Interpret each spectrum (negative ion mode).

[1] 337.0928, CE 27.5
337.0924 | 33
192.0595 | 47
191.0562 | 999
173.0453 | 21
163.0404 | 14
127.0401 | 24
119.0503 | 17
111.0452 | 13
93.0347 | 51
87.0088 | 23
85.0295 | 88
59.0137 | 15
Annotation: Main product ions: 191.0562 C7H11O6-, 93.0347 C6H5O-, 85.0295 C4H5O2-. C16H17O8-; most likely C16H18O8 as [M-H]-. No structure assigned. Class: Organooxygen compounds.
Candidates for C16H18O8 [M-H]-, with the chance of each: O=C(C=Cc1ccc(O)cc1)OC1CC(O)(C(=O)O)CC(O)C1O (30%) | O=C(C=Cc1ccc(O)cc1)OC1(C(=O)O)CC(O)C(O)C(O)C1 (17%) | O=C(C=Cc1ccc(O)cc1)OC(=O)C1(O)CC(O)C(O)C(O)C1 (12%) | none of these (41%)

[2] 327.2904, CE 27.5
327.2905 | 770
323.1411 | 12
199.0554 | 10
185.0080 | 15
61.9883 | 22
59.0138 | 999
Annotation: C20H39O3-; most likely C20H40O3 as [M-H]-. No structure assigned.

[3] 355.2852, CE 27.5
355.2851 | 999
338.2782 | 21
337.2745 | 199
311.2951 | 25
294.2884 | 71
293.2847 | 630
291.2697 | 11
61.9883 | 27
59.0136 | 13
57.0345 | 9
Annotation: Precursor loses H2O to 337.2745. Main product ions: 337.2745 C21H37O3-, 293.2847 C20H37O-. Tentatively Japanic acid, O=C(O)CCCCCCCCCCCCCCCCCCCC(=O)O or a related isomer (C21H40O4, [M-H]-).
Candidates for C21H40O4 [M-H]-, with the chance of each: Japanic acid, O=C(O)CCCCCCCCCCCCCCCCCCCC(=O)O (39%) | none of these (61%)

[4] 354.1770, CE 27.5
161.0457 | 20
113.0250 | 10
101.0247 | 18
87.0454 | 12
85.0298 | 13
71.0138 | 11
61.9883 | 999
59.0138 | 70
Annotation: Low-mass fragments fit 59.0138 C2H3O2-. Tentative formulas, best first: C14H28NO9-, score 0.88; C15H32NO4S2-, score 0.09.

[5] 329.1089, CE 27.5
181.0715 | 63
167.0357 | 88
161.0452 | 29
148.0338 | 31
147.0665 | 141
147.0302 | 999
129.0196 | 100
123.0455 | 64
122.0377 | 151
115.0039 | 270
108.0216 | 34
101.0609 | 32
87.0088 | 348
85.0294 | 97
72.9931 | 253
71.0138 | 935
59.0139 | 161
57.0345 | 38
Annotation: Tentative composition C11H21O11-.

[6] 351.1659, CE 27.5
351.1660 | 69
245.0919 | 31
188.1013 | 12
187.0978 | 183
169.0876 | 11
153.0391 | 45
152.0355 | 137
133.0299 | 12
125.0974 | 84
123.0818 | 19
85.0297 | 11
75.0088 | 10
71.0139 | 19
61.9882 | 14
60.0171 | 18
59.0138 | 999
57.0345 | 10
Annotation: Low-mass fragments fit 125.0974 C8H13O-, 59.0138 C2H3O2-.

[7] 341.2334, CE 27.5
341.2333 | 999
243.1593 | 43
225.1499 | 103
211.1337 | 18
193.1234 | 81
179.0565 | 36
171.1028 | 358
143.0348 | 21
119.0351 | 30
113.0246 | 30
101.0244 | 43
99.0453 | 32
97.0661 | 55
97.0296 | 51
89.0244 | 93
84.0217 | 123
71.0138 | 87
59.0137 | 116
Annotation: Main product ions: 171.1028 C9H15O3-, 59.0137 C2H3O2-. Likely the lipid FA 18:2;O3 methyl ester (C19H34O5, [M-H]-).

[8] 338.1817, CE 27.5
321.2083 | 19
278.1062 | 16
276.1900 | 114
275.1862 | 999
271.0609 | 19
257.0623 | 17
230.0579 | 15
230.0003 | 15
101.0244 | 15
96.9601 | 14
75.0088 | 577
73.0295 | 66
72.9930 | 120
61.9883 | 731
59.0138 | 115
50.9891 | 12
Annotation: Fragment formulas: 75.0088 C2H3O3-, 72.9930 C2HO3-, 59.0138 C2H3O2-. Tentative composition C14H28NO8-.

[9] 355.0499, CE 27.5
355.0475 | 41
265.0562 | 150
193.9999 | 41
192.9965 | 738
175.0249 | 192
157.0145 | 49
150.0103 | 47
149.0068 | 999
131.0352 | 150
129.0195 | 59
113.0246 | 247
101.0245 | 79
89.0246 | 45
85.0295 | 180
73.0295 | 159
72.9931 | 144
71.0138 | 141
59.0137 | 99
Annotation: Low-mass fragments fit 113.0246 C5H5O3-, 85.0295 C4H5O2-, 73.0295 C3H5O2-. Commonly read as 113.0246 (hexuronic acid or hexose fragment), though other structures fit.

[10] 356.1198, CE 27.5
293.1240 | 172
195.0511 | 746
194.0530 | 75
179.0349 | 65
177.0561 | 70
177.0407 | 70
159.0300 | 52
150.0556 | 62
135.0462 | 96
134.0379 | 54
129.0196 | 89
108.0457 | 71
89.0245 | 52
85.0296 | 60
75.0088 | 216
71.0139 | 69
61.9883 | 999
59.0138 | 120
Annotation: Low-mass fragments fit 129.0196 C5H5O4-, 75.0088 C2H3O3-, 59.0138 C2H3O2-.

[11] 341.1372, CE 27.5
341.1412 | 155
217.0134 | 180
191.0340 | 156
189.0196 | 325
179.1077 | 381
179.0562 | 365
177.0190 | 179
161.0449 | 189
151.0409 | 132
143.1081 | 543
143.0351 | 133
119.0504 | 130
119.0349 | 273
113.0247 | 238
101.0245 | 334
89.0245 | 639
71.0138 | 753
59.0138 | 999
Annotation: Low-mass fragments fit 89.0245 C3H5O3-, 71.0138 C3H3O2-, 59.0138 C2H3O2-. Commonly read as 89.0245 (lactate), though other structures fit.

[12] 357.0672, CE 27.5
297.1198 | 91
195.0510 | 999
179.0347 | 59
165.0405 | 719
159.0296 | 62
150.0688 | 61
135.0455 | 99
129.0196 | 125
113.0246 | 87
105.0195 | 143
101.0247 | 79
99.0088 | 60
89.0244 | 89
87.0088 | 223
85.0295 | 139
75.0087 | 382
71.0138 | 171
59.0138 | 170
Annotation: Tentative formulas, best first: C11H17O13-, score 0.87; C12H21O8S2-, score 0.11. If C11H17O13-: assigned ions: 195.0510 C6H11O7-, 165.0405 C5H9O6-, 75.0087 C2H3O3-.

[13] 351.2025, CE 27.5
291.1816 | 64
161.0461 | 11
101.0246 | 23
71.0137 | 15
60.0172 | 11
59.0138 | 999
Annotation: Fragment formulas: 291.1816 C14H27O6-, 59.0138 C2H3O2-. Likely Octyl beta-D-glucopyranoside, CCCCCCCCOC1OC(CO)C(O)C(O)C1O or a close isomer (C14H28O6, [M+CH3COO]-).
Candidates for C14H28O6 [M+CH3COO]-, with the chance of each: Octyl beta-D-glucopyranoside, CCCCCCCCOC1OC(CO)C(O)C(O)C1O (30%) | CCCCCC(CC)OC1OC(CO)C(O)C(O)C1O (3%) | none of these (67%)

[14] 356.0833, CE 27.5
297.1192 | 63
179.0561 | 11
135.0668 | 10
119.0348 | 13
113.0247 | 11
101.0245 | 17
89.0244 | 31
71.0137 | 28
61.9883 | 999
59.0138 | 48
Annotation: Tentative formulas, best first: C11H18NO12-, score 0.66; C12H22NO7S2-, score 0.31.
